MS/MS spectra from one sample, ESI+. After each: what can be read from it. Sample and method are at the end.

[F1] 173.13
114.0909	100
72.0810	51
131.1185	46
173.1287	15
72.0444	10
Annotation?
Low-mass fragments fit 131.1185 C6H15N2O+, 72.0810 C4H10N+, 72.0444 C3H6NO+. Eluted at 4.7 min.

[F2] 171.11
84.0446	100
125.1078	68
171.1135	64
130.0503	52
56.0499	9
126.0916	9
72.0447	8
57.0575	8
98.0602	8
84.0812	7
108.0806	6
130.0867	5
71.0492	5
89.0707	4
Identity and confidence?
Unassigned. Eluted at 4.7 min.

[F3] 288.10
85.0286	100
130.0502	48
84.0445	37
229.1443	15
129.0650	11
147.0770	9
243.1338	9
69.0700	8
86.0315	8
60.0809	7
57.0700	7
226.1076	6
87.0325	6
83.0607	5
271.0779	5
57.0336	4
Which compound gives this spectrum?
Low-mass fragments fit 147.0770 C5H11N2O3+, 130.0502 C5H8NO3+, 85.0286 C4H5O2+, 84.0445 C4H6NO+, 83.0607 C4H7N2+, 69.0700 C5H9+, 60.0809 C3H10N+, 57.0700 C4H9+. Commonly read as 85.0286 (the acylcarnitine marker), 84.0445 (glutamate or glutamine fragment), though other structures fit. Eluted at 4.7 min.

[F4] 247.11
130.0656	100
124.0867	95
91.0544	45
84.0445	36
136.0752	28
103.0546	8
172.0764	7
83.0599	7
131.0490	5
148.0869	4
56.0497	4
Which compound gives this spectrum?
Low-mass fragments fit 130.0656 C9H8N+, 103.0546 C8H7+, 91.0544 C7H7+, 84.0445 C4H6NO+, 83.0599 C4H7N2+. Commonly read as 130.0656 (indole methylene), 91.0544 (benzyl or tropylium), 84.0445 (glutamate or glutamine fragment), though other structures fit. Eluted at 4.7 min.

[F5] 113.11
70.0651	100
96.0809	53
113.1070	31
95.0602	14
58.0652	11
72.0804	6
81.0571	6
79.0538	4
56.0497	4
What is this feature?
No confident match or formula. Eluted at 4.7 min.

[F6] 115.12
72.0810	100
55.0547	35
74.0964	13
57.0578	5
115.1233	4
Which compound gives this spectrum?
No confident match or formula. Eluted at 4.7 min.

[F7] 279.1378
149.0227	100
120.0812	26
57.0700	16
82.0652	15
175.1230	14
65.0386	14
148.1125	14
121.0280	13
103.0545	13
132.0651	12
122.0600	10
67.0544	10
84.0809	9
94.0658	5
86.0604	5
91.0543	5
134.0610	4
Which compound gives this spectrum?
Low-mass fragments fit 148.1125 C10H14N+, 132.0651 C5H10NO3+, 120.0812 C8H10N+, 103.0545 C8H7+, 94.0658 C6H8N+, 84.0809 C5H10N+, 82.0652 C5H8N+, 67.0544 C5H7+, 65.0386 C5H5+, 57.0700 C4H9+. Commonly read as 120.0812 (phenylalanine immonium), though other structures fit. Eluted at 4.8 min.

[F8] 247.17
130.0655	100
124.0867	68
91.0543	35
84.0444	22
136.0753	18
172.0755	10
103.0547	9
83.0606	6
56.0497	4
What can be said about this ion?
The ion at 124.0867 would be the monomer if this is a proton-bound dimer. Low-mass fragments fit 103.0547 C8H7+, 91.0543 C7H7+, 83.0606 C4H7N2+. Commonly read as 91.0543 (benzyl or tropylium), though other structures fit. Eluted at 4.8 min.

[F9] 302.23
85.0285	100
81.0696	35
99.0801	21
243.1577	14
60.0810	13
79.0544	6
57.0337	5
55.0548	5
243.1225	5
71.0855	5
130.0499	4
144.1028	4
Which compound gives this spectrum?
Low-mass fragments fit 99.0801 C6H11O+, 85.0285 C4H5O2+, 81.0696 C6H9+, 79.0544 C6H7+, 71.0855 C5H11+, 60.0810 C3H10N+, 57.0337 C3H5O+, 55.0548 C4H7+. Commonly read as 85.0285 (the acylcarnitine marker), though other structures fit. Eluted at 4.8 min.

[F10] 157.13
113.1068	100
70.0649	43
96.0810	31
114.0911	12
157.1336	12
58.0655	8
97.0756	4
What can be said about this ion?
Low-mass fragments fit 113.1068 C6H13N2+. Eluted at 4.8 min.

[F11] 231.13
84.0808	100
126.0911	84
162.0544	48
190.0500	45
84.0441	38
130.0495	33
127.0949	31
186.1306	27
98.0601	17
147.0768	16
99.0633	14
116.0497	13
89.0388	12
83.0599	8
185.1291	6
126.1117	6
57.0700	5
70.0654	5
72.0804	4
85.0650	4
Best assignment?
Low-mass fragments fit 57.0700 C4H9+. Eluted at 4.8 min.

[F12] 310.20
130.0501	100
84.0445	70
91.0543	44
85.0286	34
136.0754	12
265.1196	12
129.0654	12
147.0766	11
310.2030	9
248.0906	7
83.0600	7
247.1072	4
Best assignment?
Low-mass fragments fit 136.0754 C8H10NO+, 130.0501 C5H8NO3+, 91.0543 C7H7+, 85.0286 C4H5O2+, 84.0445 C4H6NO+, 83.0600 C4H7N2+. Commonly read as 91.0543 (benzyl or tropylium), 84.0445 (glutamate or glutamine fragment), though other structures fit. Eluted at 4.8 min.

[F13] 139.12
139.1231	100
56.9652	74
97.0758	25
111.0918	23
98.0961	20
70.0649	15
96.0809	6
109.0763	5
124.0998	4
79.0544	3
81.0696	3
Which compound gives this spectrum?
No confident match or formula. Eluted at 4.8 min.

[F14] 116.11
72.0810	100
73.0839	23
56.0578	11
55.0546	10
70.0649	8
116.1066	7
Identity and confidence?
Unknown. Eluted at 4.9 min.

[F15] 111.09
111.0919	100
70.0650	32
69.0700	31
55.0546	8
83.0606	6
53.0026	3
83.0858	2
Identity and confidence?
Low-mass fragments fit 83.0858 C6H11+, 83.0606 C4H7N2+, 70.0650 C4H8N+, 69.0700 C5H9+. Commonly read as 70.0650 (proline immonium), though other structures fit. Eluted at 4.9 min.

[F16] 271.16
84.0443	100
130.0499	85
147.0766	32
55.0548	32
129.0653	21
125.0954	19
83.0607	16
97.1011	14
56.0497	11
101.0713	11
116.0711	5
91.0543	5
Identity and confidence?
Low-mass fragments fit 101.0713 C4H9N2O+, 84.0443 C4H6NO+, 83.0607 C4H7N2+, 56.0497 C3H6N+, 55.0548 C4H7+. Commonly read as 84.0443 (glutamate or glutamine fragment), though other structures fit. Eluted at 4.9 min.

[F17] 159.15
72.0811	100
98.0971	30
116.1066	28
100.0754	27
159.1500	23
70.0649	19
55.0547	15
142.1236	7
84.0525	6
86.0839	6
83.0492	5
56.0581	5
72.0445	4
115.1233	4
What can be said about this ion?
Low-mass fragments fit 100.0754 C5H10NO+, 72.0811 C4H10N+, 70.0649 C4H8N+, 55.0547 C4H7+. Commonly read as 70.0649 (proline immonium), though other structures fit. Eluted at 4.9 min.

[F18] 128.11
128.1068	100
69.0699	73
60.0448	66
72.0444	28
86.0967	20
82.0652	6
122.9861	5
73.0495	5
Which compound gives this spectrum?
No annotation. Eluted at 4.9 min.

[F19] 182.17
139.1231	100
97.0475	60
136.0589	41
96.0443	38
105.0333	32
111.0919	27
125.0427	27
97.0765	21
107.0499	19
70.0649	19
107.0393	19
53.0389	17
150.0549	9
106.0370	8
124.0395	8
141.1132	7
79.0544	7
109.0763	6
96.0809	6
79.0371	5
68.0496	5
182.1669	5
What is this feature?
Not annotated. Eluted at 5.0 min.

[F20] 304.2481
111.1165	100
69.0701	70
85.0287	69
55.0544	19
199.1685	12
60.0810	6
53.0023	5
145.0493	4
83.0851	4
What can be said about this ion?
Low-mass fragments fit 111.1165 C8H15+, 85.0287 C4H5O2+, 69.0701 C5H9+, 60.0810 C3H10N+, 55.0544 C4H7+. Commonly read as 85.0287 (the acylcarnitine marker), though other structures fit. Eluted at 5.0 min.

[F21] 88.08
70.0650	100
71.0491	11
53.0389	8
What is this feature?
Unknown. Eluted at 5.0 min.

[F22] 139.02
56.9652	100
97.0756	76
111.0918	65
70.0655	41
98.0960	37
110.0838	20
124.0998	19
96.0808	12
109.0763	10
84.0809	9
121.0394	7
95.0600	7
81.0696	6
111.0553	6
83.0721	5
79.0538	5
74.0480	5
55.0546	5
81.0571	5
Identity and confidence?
Low-mass fragments fit 79.0538 C6H7+. Eluted at 5.0 min.

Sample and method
Organism: Homo sapiens
MS platform: Q Exactive
Extract: chloroform/methanol/water (1:3:1)
Clinical group: resistant hypertension patients
Method: pHILIC, Q Exactive, positive mode MS/MS
Material: urine
Smoking: ExSmoker
Project: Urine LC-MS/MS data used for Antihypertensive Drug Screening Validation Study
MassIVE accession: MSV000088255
